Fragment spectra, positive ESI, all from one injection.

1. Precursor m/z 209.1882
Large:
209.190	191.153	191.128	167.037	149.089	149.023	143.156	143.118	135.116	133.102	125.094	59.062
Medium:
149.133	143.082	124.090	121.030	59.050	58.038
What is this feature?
Ion formula probably C14H25O+. This ion alone may not settle the call. Much of the strong signal is not assigned to this ion. RT 51 s.

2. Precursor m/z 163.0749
Large:
163.075 [C10H11O2+ (precursor)]	105.032 [C7H5O+ (loss of C3H6O)]	53.041
Medium:
134.106	75.948	51.027	50.017
Small:
120.078	53.050	51.037
Which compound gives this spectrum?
Ion formula probably C10H11O2+. May be an in-source fragment. RT 56 s.

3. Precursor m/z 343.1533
Large:
304.300	163.075 [C10H11O2+ (piece *CC(C)OC(=O)c1ccccc1)]
Medium:
302.145	212.235	105.033 [C7H5O+ benzoyl]
Small:
343.157 [C20H23O5+ (precursor)]
Best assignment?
Likely Di(propylene glycol) dibenzoate, CC(COCC(C)OC(=O)c1ccccc1)OC(=O)c1ccccc1 (C20H22O5, [M+H]+). RT 57 s.
Structure candidates for C20H22O5 [M+H]+, most likely first: Di(propylene glycol) dibenzoate, CC(COCC(C)OC(=O)c1ccccc1)OC(=O)c1ccccc1, p=82%; not listed, p=18%

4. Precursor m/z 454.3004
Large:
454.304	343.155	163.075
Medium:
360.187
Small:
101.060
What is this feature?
Candidate ion formulas, none certain: C21H44NO9+, score 0.23. RT 58 s.

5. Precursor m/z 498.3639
Large:
454.299 [C21H44NO9+ (loss of C3H8)]	343.154	163.075 [C10H11O2+]
Medium:
454.348	360.200	360.178	301.137	203.127 [C10H19O4+]	87.044 [C4H7O2+]
Small:
481.305	453.302 [C22H45O9+ (loss of C2H7N)]	437.275	405.295	231.156	217.144	175.130	115.073	59.052
Which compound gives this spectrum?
Ion formula probably C24H52NO9+. This spectrum alone may not be enough to confirm it. RT 58 s.

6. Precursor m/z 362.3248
Large:
318.301 [C18H40NO3+ (loss of C2H4O)]	256.263 [C16H34NO+]
Medium:
362.326 [C20H44NO4+ (precursor)]	300.289 [C18H38NO2+ (loss of C2H6O2)]
Best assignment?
Ion C20H44NO4+, likely [M]+ of C20H44NO4; structure open. RT 60 s.
Structure candidates for C20H44NO4 [M]+, most likely first: CCCCCCCCCCCC[N+](CCO)(CCO)CCOCCO (in silico), p=13%; not listed, p=87%

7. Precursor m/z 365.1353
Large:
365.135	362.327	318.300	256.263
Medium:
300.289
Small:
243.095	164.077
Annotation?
Ion formula probably C20H22NaO5+. This ion alone may not settle the call. Much of the strong signal is not assigned to this ion. RT 61 s.

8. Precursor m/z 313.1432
Large:
313.147	205.085 [C12H13O3+]	149.022 [C8H5O3+]	91.054 [C7H7+]
Annotation?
[M+H]+ of C19H20O4; probably Benzyl butyl phthalate, CCCCOC(=O)c1ccccc1C(=O)OCc1ccccc1 or a near isomer. RT 65 s.
Structure candidates for C19H20O4 [M+H]+, most likely first: Benzyl butyl phthalate, CCCCOC(=O)c1ccccc1C(=O)OCc1ccccc1, p=45%; not listed, p=55%

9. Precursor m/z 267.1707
Large:
267.173 [C12H28O4P+ (precursor)]	211.109 [C8H20O4P+ (loss of C4H8)]	155.046 [C4H12O4P+]	98.985 [H4O4P+]
Medium:
250.172	232.163	182.963
Small:
249.186	184.143	57.073
What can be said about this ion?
[M+H]+ of C12H27O4P; best candidate, uncertain: Tributyl phosphate, CCCCOP(=O)(OCCCC)OCCCC. Likely class: Organic phosphoric acids and derivatives. A better scan would help confirm this. RT 67 s.
Structure candidates for C12H27O4P [M+H]+, most likely first: Tributyl phosphate, CCCCOP(=O)(OCCCC)OCCCC, p=68%; Triisobutyl phosphate, CC(C)COP(=O)(OCC(C)C)OCC(C)C, p=4%; not listed, p=28%

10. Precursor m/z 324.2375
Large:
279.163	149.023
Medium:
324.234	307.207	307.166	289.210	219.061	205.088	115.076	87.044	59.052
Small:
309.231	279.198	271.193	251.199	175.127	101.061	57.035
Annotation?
Low-mass fragments fit 115.076 C6H11O2+, 87.044 C4H7O2+. RT 75 s.

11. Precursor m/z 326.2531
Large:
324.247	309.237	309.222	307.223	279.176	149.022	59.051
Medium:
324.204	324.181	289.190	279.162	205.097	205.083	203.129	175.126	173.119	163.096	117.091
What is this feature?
Ion formula probably C15H36NO6+. This spectrum alone may not be enough to confirm it. Much of the strong signal is not assigned to this ion. RT 75 s.

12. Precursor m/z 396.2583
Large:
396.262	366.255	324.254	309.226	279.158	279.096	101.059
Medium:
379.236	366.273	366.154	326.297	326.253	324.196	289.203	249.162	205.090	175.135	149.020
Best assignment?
Unassigned. RT 76 s.

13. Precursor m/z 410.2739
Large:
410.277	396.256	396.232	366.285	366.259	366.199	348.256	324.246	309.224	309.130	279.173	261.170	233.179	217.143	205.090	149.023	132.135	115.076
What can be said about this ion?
Precursor loses CO2 to 366.285. Low-mass fragments fit 115.076 C6H11O2+. RT 76 s.

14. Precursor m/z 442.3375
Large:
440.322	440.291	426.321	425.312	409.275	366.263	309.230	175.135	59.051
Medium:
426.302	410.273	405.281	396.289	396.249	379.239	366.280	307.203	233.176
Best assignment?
Precursor loses NH3 to 425.312. RT 76 s.

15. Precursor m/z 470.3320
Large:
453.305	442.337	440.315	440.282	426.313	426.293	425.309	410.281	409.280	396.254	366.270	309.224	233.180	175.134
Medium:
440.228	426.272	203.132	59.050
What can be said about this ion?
Precursor loses NH3 to 453.305, CO to 442.337, CH3NO to 425.309. Low-mass fragments fit 59.050 C3H7O+. Candidate ion formulas, none certain: C26H48NO4S+, score 0.09. RT 76 s.

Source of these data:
Organism or sample type: Mus musculus
Sample: run type: standard; material: lipid standards; method: QTOF positive mode
Study: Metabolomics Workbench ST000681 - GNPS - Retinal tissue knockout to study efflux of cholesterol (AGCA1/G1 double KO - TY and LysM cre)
